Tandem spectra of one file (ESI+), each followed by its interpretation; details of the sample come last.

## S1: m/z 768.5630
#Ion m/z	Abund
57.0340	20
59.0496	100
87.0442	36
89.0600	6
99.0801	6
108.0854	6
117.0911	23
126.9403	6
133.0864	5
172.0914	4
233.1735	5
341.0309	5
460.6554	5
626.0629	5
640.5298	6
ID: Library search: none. No confident formula. Small ions: 117.0911 C6H13O2+, 89.0600 C4H9O2+, 87.0442 C4H7O2+, 59.0496 C3H7O+, 57.0340 C3H5O+. Elutes at 353 s.

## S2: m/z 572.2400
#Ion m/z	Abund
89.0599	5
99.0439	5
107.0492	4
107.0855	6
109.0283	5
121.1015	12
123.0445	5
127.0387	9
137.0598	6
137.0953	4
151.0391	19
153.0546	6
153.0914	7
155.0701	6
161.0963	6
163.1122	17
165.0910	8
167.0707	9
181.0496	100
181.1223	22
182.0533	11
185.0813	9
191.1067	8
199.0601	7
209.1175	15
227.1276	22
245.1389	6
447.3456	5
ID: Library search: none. No confident formula. Small ions: 163.1122 C11H15O+, 121.1015 C9H13+, 107.0855 C8H11+, 89.0599 C4H9O2+. Elutes at 145 s.

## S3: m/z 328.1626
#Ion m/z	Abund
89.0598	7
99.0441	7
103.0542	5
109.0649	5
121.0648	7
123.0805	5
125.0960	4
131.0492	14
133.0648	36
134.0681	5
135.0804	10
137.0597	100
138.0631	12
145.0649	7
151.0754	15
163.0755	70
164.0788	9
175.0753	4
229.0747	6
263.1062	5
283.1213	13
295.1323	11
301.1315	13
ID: Best ion formula, uncertain: C20H23O4+. What was isolated is the M+1 isotope of that ion. Estimated probability 0.88. Elutes at 132 s.

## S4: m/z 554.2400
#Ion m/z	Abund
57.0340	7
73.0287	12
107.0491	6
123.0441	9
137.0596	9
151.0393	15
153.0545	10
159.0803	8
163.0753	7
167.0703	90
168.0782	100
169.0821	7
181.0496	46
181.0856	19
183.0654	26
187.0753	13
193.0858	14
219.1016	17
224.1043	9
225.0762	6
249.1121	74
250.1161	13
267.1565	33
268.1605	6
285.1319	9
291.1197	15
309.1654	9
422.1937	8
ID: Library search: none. No confident formula. Small ions: 73.0287 C3H5O2+, 57.0340 C3H5O+. Elutes at 133 s.

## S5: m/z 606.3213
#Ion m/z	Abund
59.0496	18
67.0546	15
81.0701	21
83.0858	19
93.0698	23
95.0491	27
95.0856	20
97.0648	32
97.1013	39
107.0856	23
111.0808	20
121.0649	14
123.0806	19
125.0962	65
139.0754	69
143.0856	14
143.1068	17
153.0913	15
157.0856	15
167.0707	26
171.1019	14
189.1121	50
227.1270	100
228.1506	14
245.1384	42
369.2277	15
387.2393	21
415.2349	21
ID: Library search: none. Ranked ion formulas (unconfirmed): C39H44NO5+ 0.33. Small ions: 171.1019 C9H15O3+, 143.1068 C8H15O2+, 143.0856 C11H11+, 125.0962 C8H13O+, 123.0806 C8H11O+, 121.0649 C8H9O+, 111.0808 C7H11O+, 107.0856 C8H11+, 97.1013 C7H13+, 95.0856 C7H11+, 93.0698 C7H9+, 83.0858 C6H11+, 81.0701 C6H9+, 67.0546 C5H7+, 59.0496 C3H7O+. Elutes at 199 s.

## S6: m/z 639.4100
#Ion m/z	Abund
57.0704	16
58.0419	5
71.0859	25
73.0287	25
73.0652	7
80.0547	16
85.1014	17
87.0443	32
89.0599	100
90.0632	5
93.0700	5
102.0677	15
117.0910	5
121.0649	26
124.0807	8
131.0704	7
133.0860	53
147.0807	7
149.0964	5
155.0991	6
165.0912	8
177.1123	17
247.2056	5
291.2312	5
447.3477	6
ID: Best ion formula, uncertain: C35H59O10+. Estimated probability 0.50. Elutes at 260 s.
Fragment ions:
57.0704 C4H9+
71.0859 C5H11+
73.0287 C3H5O2+
73.0652 C4H9O+
85.1014 C6H13+
87.0443 C4H7O2+
93.0700 C7H9+
117.0910 C6H13O2+
121.0649 C8H9O+
131.0704 C6H11O3+
147.0807 C10H11O+
149.0964 C10H13O+
165.0912 C10H13O2+
247.2056 C17H27O+
291.2312 C19H31O2+
447.3477 C28H47O4+

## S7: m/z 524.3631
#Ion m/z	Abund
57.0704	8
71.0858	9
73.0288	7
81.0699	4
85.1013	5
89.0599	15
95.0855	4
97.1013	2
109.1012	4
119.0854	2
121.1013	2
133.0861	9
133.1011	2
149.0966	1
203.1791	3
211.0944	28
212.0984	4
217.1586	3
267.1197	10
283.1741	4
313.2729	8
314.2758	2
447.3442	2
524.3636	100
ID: Best ion formula, uncertain: C28H52NaO7+. Elutes at 320 s.

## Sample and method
Source: Homo sapiens
MS platform: Q Exactive
Study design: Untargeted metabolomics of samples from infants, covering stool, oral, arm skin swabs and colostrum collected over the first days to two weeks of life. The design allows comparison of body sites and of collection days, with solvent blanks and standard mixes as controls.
Time: day 2
Method: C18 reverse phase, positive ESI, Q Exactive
Material: arm skin swab
Extract: ethanol-water (9:1)
Keywords: SEED, untargeted metabolomics, fecal
